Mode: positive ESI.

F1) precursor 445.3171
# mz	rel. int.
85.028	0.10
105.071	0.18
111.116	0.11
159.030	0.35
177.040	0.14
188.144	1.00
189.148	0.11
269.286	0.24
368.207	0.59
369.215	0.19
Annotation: Ion formula probably C24H45O7+. A better scan would help confirm this. Some main peaks are unassigned, so the spectrum may be mixed. It comes off at 6.3 min.

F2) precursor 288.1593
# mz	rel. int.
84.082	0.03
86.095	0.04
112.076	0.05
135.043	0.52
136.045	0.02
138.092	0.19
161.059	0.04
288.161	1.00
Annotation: Composition C17H22NO3+; not identified further. A better scan would help confirm this. It comes off at 6.3 min.

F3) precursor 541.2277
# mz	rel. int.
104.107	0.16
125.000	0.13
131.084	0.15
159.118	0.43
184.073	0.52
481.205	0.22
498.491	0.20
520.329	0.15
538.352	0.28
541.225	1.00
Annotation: By mass alone: 104.107 C5H14NO+. No formula scored well. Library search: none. It comes off at 6.3 min.

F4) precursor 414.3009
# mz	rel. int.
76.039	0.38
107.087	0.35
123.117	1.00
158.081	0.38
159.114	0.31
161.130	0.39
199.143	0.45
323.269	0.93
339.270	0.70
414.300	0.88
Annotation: Ion formula probably C26H40NO3+. Possibly formed in the source. Some main peaks are unassigned, so the spectrum may be mixed. It comes off at 6.2 min.

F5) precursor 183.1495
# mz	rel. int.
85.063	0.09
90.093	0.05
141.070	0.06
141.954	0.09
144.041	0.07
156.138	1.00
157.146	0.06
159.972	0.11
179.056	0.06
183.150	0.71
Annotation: Ion C10H19N2O+, likely [M+H]+ of C10H18N2O; structure open. A better scan would help confirm this. It comes off at 6.0 min.
Assigned peaks: 156.138 C9H18NO+ (loss of HCN); 183.150 C10H19N2O+ (precursor)

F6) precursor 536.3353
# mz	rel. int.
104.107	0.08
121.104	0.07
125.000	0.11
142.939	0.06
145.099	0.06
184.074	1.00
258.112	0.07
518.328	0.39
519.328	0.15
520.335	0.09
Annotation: Probably PC 18:1, C26H50NO8P, as [M+H]+. It comes off at 6.2 min.
Assigned peaks: 104.107 C5H14NO+; 125.000 C2H6O4P+; 184.074 C5H15NO4P+; 258.112 C15H16NO3+

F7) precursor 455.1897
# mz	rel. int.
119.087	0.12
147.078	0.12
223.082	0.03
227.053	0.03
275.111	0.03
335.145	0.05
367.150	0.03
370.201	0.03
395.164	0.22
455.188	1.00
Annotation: Ion formula probably C20H32NaO10+. It comes off at 6.0 min.

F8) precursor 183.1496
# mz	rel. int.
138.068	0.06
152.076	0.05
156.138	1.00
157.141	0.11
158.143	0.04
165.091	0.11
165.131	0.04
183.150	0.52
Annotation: Ion C10H19N2O+, likely [M+H]+ of C10H18N2O; structure open. A better scan would help confirm this. It comes off at 6.0 min.
Assigned peaks: 156.138 C9H18NO+ (loss of HCN); 183.150 C10H19N2O+ (precursor)

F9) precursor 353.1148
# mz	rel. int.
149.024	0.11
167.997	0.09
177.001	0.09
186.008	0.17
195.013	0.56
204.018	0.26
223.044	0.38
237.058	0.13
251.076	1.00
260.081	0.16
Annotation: Likely calcium adduct ion: CaC16H22N2O3Na+. It comes off at 6.0 min.

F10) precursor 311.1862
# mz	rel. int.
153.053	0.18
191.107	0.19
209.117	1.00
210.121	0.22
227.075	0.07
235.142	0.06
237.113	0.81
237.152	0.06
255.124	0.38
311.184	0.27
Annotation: Ion C17H27O5+, likely [M+H]+ of C17H26O5; structure open. A better scan would help confirm this. It comes off at 6.3 min.
Assigned peaks: 191.107 C12H15O2+ (loss of C5H12O3); 209.117 C12H17O3+ (loss of C5H10O2); 255.124 C13H19O5+ (loss of C4H8); 311.184 C17H27O5+ (precursor)

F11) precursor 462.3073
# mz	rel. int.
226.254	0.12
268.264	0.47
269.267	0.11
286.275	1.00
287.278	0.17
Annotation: Precursor loses C6H8O6 to 286.275. Ranked ion formulas (unconfirmed): C23H44NO8+ 0.26. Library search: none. It comes off at 6.0 min.

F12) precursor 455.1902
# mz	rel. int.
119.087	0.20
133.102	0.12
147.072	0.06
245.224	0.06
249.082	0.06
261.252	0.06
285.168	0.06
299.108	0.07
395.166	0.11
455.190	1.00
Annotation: Ion formula probably C20H32NaO10+. This spectrum alone may not be enough to confirm it. It comes off at 6.0 min.

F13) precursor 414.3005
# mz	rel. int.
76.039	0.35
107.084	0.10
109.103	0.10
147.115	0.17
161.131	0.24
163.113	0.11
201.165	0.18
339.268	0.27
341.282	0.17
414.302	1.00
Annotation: Composition C26H40NO3+; not identified further. Possibly formed in the source. It comes off at 6.2 min.

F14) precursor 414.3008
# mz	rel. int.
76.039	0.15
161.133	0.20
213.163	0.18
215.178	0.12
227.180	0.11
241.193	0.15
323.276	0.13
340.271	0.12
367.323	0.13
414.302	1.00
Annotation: Ion formula probably C26H40NO3+. Possibly formed in the source. It comes off at 6.3 min.

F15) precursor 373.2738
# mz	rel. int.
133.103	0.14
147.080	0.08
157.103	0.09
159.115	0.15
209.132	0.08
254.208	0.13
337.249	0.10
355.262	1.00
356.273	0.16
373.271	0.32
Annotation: Composition C24H37O3+; not identified further. It comes off at 6.1 min.

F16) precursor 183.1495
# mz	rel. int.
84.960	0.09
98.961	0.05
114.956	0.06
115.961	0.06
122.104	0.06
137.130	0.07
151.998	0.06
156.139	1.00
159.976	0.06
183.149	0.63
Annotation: Ion C10H19N2O+, likely [M+H]+ of C10H18N2O; structure open. A better scan would help confirm this. It comes off at 6.1 min.
Assigned peaks: 156.139 C9H18NO+ (loss of HCN); 183.149 C10H19N2O+ (precursor)

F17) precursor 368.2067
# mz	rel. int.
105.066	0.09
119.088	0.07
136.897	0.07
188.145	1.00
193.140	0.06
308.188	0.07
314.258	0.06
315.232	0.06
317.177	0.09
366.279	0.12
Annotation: Ion formula probably C19H30NO6+. A better scan would help confirm this. It comes off at 6.3 min.

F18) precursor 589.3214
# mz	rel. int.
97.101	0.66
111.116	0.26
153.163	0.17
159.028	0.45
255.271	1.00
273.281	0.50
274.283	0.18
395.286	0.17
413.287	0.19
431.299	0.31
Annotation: By mass alone: 153.163 C11H21+, 111.116 C8H15+, 97.101 C7H13+. No formula scored well. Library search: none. It comes off at 6.0 min.

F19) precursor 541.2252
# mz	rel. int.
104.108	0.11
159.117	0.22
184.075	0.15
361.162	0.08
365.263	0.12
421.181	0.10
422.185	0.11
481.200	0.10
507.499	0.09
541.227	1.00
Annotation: Precursor loses C6H12O6 to 361.162. By mass alone: 159.117 C12H15+. No formula scored well. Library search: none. It comes off at 6.3 min.

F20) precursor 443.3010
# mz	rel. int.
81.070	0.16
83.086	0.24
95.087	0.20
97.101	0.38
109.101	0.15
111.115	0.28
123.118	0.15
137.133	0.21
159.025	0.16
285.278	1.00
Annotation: Ion C24H43O7+, likely [M+H]+ of C24H42O7; structure open. It comes off at 6.1 min.
Assigned peaks: 81.070 C6H9+; 83.086 C6H11+; 97.101 C7H13+; 109.101 C8H13+; 123.118 C9H15+; 137.133 C10H17+; 285.278 C18H37O2+ (loss of C6H6O5)
Candidates for C24H42O7 [M+H]+, with the chance of each: 46% Ascorbyl stearate, CCCCCCCCCCCCCCCCCC(=O)OCC(O)C1OC(=O)C(O)=C1O; 9% CCCCCCCCCCCCCCCCCC(=O)OC1=C(O)C(=O)OC1C(O)CO; 45% not listed

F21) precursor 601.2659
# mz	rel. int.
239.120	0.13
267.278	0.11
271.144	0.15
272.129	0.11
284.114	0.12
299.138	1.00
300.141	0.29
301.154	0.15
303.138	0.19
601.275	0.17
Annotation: Ion formula probably C33H37N4O7+. It comes off at 6.0 min.

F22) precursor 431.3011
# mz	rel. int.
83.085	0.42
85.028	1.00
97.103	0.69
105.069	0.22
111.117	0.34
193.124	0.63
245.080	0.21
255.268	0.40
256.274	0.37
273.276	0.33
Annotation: Ion formula probably C23H43O7+. A better scan would help confirm this. It comes off at 6.0 min.

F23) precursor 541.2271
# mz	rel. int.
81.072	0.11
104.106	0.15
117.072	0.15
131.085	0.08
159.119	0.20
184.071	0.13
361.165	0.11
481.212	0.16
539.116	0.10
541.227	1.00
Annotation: Precursor loses C6H12O6 to 361.165. No formula scored well. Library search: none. It comes off at 6.3 min.

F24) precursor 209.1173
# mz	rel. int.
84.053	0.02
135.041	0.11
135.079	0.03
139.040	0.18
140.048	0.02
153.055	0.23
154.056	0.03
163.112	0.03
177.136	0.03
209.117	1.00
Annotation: Composition C12H17O3+; not identified further. A better scan would help confirm this. It comes off at 6.4 min.

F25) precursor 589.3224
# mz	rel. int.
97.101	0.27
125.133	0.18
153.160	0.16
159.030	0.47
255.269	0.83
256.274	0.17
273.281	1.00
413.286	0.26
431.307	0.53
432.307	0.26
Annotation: By mass alone: 125.133 C9H17+, 97.101 C7H13+. No formula scored well. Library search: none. It comes off at 6.0 min.

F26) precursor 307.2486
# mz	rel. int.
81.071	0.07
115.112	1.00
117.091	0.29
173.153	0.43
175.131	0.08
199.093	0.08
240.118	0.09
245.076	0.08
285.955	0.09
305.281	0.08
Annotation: Ion formula probably C16H35O5+. A better scan would help confirm this. It comes off at 6.3 min.
Assigned peaks: 81.071 C6H9+; 115.112 C7H15O+ (loss of C9H20O4); 117.091 C6H13O2+ (loss of C10H22O3); 173.153 C10H21O2+ (loss of C6H14O3)

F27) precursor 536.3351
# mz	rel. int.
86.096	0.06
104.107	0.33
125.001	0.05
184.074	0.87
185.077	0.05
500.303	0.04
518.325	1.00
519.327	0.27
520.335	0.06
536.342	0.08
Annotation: Ion C26H51NO8P+, likely [M+H]+ of C26H50NO8P; structure open. Class: Glycerophospholipids. It comes off at 6.2 min.
Assigned peaks: 86.096 C5H12N+; 104.107 C5H14NO+; 125.001 C2H6O4P+; 184.074 C5H15NO4P+; 518.325 C26H49NO7P+ (loss of H2O)

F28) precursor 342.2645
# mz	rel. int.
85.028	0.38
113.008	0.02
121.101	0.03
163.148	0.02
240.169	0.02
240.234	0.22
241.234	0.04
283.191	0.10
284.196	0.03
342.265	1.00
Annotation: Composition C19H36NO4+; not identified further. A better scan would help confirm this. It comes off at 6.0 min.
Assigned peaks: 85.028 C4H5O2+; 121.101 C9H13+; 163.148 C12H19+ (loss of C7H17NO4); 283.191 C16H27O4+ (loss of C3H9N); 342.265 C19H36NO4+ (precursor)

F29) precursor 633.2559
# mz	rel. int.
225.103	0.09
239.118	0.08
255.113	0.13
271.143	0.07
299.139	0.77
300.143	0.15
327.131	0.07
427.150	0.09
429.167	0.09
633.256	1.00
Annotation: Ion formula probably C33H37N4O9+. It comes off at 6.2 min.
Assigned peaks: 225.103 C14H13N2O+; 239.118 C15H15N2O+; 255.113 C15H15N2O2+; 271.143 C16H19N2O2+; 299.139 C17H19N2O3+; 327.131 C13H19N4O6+; 427.150 C22H23N2O7+; 429.167 C22H25N2O7+; 633.256 C33H37N4O9+ (precursor)

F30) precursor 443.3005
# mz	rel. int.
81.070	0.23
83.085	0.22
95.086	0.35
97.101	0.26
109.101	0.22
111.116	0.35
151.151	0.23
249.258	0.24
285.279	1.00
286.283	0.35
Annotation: Ion C24H43O7+, likely [M+H]+ of C24H42O7; structure open. It comes off at 6.1 min.
Assigned peaks: 81.070 C6H9+; 83.085 C6H11+; 95.086 C7H11+; 97.101 C7H13+; 109.101 C8H13+; 111.116 C8H15+; 249.258 C18H33+ (loss of C6H10O7); 285.279 C18H37O2+ (loss of C6H6O5)
Candidates for C24H42O7 [M+H]+, with the chance of each: 46% Ascorbyl stearate, CCCCCCCCCCCCCCCCCC(=O)OCC(O)C1OC(=O)C(O)=C1O; 7% CCCCCCCCCCCCCCCCCC(=O)OC1=C(O)C(=O)OC1C(O)CO; 47% not listed

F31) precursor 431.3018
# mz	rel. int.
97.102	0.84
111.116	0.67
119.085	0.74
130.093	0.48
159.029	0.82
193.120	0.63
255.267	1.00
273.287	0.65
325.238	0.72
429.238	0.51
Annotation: Ion formula probably C23H43O7+. A better scan would help confirm this. It comes off at 6.0 min.

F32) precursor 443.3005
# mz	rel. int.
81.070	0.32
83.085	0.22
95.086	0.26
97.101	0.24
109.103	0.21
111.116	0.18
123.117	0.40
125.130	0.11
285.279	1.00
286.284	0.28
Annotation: Ion C24H43O7+, likely [M+H]+ of C24H42O7; structure open. It comes off at 6.1 min.
Assigned peaks: 81.070 C6H9+; 83.085 C6H11+; 95.086 C7H11+; 97.101 C7H13+; 123.117 C9H15+; 285.279 C18H37O2+ (loss of C6H6O5)
Candidates for C24H42O7 [M+H]+, with the chance of each: 46% Ascorbyl stearate, CCCCCCCCCCCCCCCCCC(=O)OCC(O)C1OC(=O)C(O)=C1O; 5% CCCCCCCCCCCCCCCCCC(=O)OC1=C(O)C(=O)OC1C(O)CO; 49% not listed

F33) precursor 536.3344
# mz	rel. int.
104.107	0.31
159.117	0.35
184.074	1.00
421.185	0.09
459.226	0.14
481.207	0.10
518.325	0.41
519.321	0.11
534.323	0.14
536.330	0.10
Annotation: Ion C26H51NO8P+, likely [M+H]+ of C26H50NO8P; structure open. It comes off at 6.3 min.
Assigned peaks: 104.107 C5H14NO+; 159.117 C12H15+; 184.074 C5H15NO4P+; 518.325 C26H49NO7P+ (loss of H2O)

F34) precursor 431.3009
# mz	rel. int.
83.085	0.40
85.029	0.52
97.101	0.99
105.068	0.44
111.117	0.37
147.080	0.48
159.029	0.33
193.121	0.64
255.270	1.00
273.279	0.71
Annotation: Ion formula probably C23H43O7+. A better scan would help confirm this. It comes off at 6.0 min.

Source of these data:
Organism: Homo sapiens
Mass spectrometer: maXis 4G
Preparation in this study: Plasma extracted with the blood plasma SOP; analysed by untargeted LC-MS/MS on a maXis 4G QTOF.
Material: blood plasma
Clinical group: healthy
Project: Nobel twin study blood plasma
MassIVE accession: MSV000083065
